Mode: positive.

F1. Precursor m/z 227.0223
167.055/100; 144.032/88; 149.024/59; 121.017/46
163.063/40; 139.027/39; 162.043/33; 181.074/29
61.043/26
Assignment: Likely siloxane background ion. Confidence 0.95. The spectrum may be mixed. Eluted at 192 s.

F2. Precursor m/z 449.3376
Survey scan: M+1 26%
59.061/100 [C2H7N2+]; 354.758/31; 160.126/29 [C12H16+•]; 84.887/27
78.080/26
Assignment: Ion formula probably C26H45N2O4+. This scan alone may not settle the call. Confidence 0.77. Eluted at 193 s.

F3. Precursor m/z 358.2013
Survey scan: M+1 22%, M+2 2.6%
191.107/100 [C12H15O2+ loss of C9H13NO2]; 300.063/16; 135.081/14 [C9H11O+]; 358.202/12 [C21H28NO4+ precursor]
161.097/11 [C11H13O+ loss of C10H15NO3]; 227.099/8; 100.882/6; 87.926/6
Assignment: Likely Bisphenol A diglycidyl ether, CC(C)(c1ccc(OCC2CO2)cc1)c1ccc(OCC2CO2)cc1 (C21H24O4, [M+NH4]+). Confidence 0.87. Eluted at 195 s.
Candidates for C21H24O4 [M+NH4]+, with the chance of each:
- Bisphenol A diglycidyl ether, CC(C)(c1ccc(OCC2CO2)cc1)c1ccc(OCC2CO2)cc1 0.87
- none of these 0.13

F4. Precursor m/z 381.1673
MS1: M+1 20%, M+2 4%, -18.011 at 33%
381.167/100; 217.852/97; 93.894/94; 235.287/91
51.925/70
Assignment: Composition C21H26NaO5+; not identified further. Another ion of the same compound would help confirm this. Some main peaks are unassigned, so the spectrum may be mixed. Eluted at 197 s.

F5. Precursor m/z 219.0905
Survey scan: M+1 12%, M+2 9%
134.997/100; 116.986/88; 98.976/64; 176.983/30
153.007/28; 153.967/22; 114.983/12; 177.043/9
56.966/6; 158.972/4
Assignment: Probably not a sample metabolite as such: calcium adduct ion, CaC8H19O4+. Confidence 0.91. Eluted at 192 s.

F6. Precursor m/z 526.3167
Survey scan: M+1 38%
135.081/100 [C9H11O+]; 209.116/71; 114.975/52; 63.011/36
Assignment: Ion formula probably C31H44NO6+. This scan alone may not settle the call. Confidence 0.85. Eluted at 196 s.

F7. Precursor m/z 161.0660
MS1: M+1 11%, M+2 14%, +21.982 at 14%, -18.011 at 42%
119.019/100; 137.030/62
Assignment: Probably not a sample metabolite as such: magnesium adduct ion, MgC5H13O4+. Confidence 0.81. Eluted at 193 s.

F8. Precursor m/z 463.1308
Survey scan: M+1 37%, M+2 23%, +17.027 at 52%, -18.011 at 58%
299.062/100 [C16H13NO3S+•]; 91.058/87 [C4H11S+]; 223.064/66; 225.043/41
167.056/32; 359.028/22; 355.068/18 [C19H14FNO3S+•]; 425.495/14
342.995/12; 116.111/12
Assignment: Ion formula probably C23H22F3N2O3S+. Likely class: Organooxygen compounds. Confidence 0.90. Eluted at 198 s.

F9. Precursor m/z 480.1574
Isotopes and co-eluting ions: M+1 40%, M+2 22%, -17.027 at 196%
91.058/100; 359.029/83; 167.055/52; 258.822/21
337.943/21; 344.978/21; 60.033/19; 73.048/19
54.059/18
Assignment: Likely siloxane background ion. Confidence 0.95. Eluted at 191 s.

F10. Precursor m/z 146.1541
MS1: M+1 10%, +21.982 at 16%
146.154/100 [C8H20NO+ precursor]; 86.097/46 [C5H12N+ loss of C3H8O]; 104.107/32 [C5H14NO+ loss of C3H6]; 128.107/31
100.112/23 [C6H14N+ loss of C2H6O]; 58.066/13 [C3H8N+ loss of C5H12O]; 98.097/10 [C6H12N+ loss of C2H8O]; 87.044/9
Assignment: Likely formula C8H19NO ([M+H]+, ion C8H20NO+). Confidence 0.89. Eluted at 201 s.

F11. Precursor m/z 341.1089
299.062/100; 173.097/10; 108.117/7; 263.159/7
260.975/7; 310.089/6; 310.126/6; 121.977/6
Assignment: Likely siloxane background ion. This scan alone may not settle the call. Confidence 0.93. Eluted at 193 s.

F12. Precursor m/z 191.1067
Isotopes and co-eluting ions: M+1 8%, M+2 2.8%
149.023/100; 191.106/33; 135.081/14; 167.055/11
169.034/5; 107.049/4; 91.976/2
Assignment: Composition C12H15O2+; not identified further. Another ion of the same compound would help confirm this. Some main peaks are unassigned, so the spectrum may be mixed. Eluted at 192 s.

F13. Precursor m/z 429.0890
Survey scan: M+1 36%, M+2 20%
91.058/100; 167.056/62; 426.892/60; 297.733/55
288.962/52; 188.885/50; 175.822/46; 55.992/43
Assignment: Likely siloxane background ion. This scan alone may not settle the call. Confidence 0.93. Eluted at 199 s.

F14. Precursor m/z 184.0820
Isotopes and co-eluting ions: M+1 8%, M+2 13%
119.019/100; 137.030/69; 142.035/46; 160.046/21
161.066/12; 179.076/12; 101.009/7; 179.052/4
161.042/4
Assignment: Probably not a sample metabolite as such: magnesium adduct ion, MgC7H14NO3+. Confidence 0.67. Eluted at 198 s.

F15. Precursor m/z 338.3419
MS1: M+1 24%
299.062/100; 338.343/70 [C22H44NO+ precursor]; 69.071/45 [C5H9+]; 95.086/43 [C7H11+]
97.102/39 [C7H13+]; 83.086/38 [C6H11+]; 111.117/37 [C8H15+]; 57.071/32 [C4H9+]
114.092/30 [C6H12NO+]; 256.262/29
Assignment: Composition C22H44NO+; not identified further. Confidence 1.00. Eluted at 200 s.

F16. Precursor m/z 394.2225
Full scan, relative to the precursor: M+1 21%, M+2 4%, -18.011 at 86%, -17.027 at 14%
209.117/100 [C12H17O3+ loss of C9H15NO3]; 135.080/39 [C9H11O+]; 98.930/3; 376.833/3
217.271/3; 208.808/2; 72.995/2; 70.089/2
Assignment: Likely Bisphenol A bis(2,3-dihydroxypropyl) ether, CC(C)(c1ccc(OCC(O)CO)cc1)c1ccc(OCC(O)CO)cc1 (C21H28O6, [M+NH4]+). Confidence 0.84. Eluted at 196 s.
Candidates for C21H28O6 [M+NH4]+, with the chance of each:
- Bisphenol A bis(2,3-dihydroxypropyl) ether, CC(C)(c1ccc(OCC(O)CO)cc1)c1ccc(OCC(O)CO)cc1 0.84
- none of these 0.16

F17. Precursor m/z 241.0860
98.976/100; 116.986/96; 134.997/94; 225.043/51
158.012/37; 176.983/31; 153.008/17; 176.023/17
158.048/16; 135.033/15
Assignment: Probably not a sample metabolite as such: calcium adduct ion, CaC9H17N2O3+. Confidence 0.76. The spectrum may be mixed. Eluted at 195 s.

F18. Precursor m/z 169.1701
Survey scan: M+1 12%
169.170/100 [C10H21N2+ precursor]; 86.097/29 [C5H12N+ loss of C5H9N]; 100.112/7 [C6H14N+ loss of C4H7N]; 71.086/6 [C5H11+ loss of C5H10N2]
51.984/5
Assignment: Likely formula C10H20N2 ([M+H]+, ion C10H21N2+). Confidence 0.78. Eluted at 194 s.
Candidates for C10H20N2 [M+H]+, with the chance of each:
- 4-Piperidinopiperidine, C1CCN(C2CCNCC2)CC1 0.31
- none of these 0.69

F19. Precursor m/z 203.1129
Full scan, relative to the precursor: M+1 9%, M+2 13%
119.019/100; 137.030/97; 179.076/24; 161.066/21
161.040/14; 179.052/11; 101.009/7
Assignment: Probably not a sample metabolite as such: magnesium adduct ion, MgC8H19O4+. Confidence 0.80. Eluted at 194 s.

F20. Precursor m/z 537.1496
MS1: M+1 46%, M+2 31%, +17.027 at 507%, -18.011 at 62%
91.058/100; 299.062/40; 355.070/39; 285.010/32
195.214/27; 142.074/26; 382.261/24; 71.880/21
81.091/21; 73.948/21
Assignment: Likely siloxane background ion. This scan alone may not settle the call. Confidence 0.93. Eluted at 195 s.

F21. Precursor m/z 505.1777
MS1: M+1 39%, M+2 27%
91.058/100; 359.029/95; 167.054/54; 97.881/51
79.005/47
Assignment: Likely siloxane background ion. This scan alone may not settle the call. Confidence 0.93. Eluted at 194 s.

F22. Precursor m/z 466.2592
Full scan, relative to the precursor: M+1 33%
191.107/100 [C12H15O2+]; 329.199/22 [C20H27NO3+•]; 395.272/20; 266.927/19
91.055/18 [C7H7+]; 241.883/17; 69.976/15
Assignment: Ion formula probably C28H36NO5+. Confidence 0.57. Eluted at 199 s.

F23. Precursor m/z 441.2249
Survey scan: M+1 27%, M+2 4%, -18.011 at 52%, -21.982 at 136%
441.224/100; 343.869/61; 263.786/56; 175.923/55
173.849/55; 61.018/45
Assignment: Ion formula probably C24H34NaO6+. This scan alone may not settle the call. Some main peaks are unassigned, so the spectrum may be mixed. Eluted at 196 s.

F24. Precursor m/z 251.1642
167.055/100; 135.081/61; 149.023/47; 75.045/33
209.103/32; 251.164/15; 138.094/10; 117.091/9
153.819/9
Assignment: Ion formula probably C15H23O3+. Some main peaks are unassigned, so the spectrum may be mixed. The spectrum may be mixed. Eluted at 199 s.

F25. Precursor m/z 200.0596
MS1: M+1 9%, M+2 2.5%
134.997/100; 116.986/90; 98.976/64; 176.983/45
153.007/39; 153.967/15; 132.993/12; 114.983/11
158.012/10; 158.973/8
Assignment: Probably not a sample metabolite as such: calcium adduct ion, CaC8H13N2Na+. Confidence 0.68. Eluted at 192 s.

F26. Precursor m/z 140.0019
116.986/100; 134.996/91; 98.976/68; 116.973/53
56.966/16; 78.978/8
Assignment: Likely inorganic or metal-containing ion. Confidence 0.80. The spectrum may be mixed. Eluted at 194 s.

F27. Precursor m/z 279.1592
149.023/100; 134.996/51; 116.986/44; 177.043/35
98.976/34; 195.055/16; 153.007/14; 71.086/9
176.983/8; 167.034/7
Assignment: Ion formula probably C16H23O4+. This spectrum alone may not be enough to confirm it. Some main peaks are unassigned, so the spectrum may be mixed. The spectrum may be mixed. Eluted at 193 s.

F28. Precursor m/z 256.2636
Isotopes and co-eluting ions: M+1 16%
256.263/100 [C16H34NO+ precursor]; 88.076/6 [C4H10NO+ loss of C12H24]; 57.071/6 [C4H9+ loss of C12H25NO]
Assignment: Composition C16H34NO+; not identified further. This scan alone may not settle the call. Confidence 0.98. Eluted at 201 s.
Candidates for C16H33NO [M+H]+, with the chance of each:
- Palmitamide, CCCCCCCCCCCCCCCC(N)=O 0.18
- none of these 0.82

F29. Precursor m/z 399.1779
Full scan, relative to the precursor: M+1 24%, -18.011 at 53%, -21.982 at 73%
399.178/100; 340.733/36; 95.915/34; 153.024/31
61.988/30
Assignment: Ion formula probably C21H28NaO6+. Another ion of the same compound would help confirm this. Some main peaks are unassigned, so the spectrum may be mixed. Eluted at 194 s.

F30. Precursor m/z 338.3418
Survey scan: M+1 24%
299.062/100; 338.343/65 [C22H44NO+ precursor]; 83.086/48 [C6H11+]; 97.102/35 [C7H13+]
95.086/24 [C7H11+]; 71.086/24 [C5H11+]; 111.117/22 [C8H15+]; 321.316/21 [C22H41O+ loss of NH3]
69.071/21 [C5H9+]; 121.102/17 [C9H13+]
Assignment: Composition C22H44NO+; not identified further. Likely class: Fatty Acyls. Confidence 1.00. Eluted at 191 s.

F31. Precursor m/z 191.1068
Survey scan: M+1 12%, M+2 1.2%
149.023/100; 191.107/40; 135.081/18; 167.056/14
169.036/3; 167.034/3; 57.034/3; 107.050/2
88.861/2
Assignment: Composition C12H15O2+; not identified further. Another ion of the same compound would help confirm this. Some main peaks are unassigned, so the spectrum may be mixed. Eluted at 201 s.

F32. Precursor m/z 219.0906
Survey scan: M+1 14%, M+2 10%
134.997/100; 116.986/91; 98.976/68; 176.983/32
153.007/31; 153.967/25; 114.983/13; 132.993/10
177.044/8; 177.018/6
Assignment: Probably not a sample metabolite as such: calcium adduct ion, CaC8H19O4+. Confidence 0.91. Eluted at 201 s.

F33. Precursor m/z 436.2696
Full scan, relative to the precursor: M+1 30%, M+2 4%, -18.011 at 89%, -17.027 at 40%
209.117/100 [C12H17O3+]; 135.081/29 [C9H11O+]; 56.946/5; 242.041/5
285.724/5; 60.004/4
Assignment: Ion formula probably C24H38NO6+. Confidence 0.69. Eluted at 194 s.
Candidates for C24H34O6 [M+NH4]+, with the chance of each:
- CCOC1CC2C(C)=C(OC)C(=O)C3C4(C)C(=O)C(OC)=CC(C)C4CC(O1)C23C 0.12
- none of these 0.88

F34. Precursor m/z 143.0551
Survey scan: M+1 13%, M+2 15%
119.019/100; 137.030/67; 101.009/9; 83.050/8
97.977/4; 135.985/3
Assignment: Probably not a sample metabolite as such: magnesium adduct ion, MgC5H11O3+. Confidence 0.75. Eluted at 196 s.

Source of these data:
Species: Homo sapiens
MS platform: Thermo Scientific Q Exactive Orbitrap
Time: run-in end (before transplantation)
Clinical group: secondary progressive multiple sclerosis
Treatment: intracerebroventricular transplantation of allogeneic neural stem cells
Material: cerebrospinal fluid
Method: lipidomics positive mode
Sample: time group: REND
Title: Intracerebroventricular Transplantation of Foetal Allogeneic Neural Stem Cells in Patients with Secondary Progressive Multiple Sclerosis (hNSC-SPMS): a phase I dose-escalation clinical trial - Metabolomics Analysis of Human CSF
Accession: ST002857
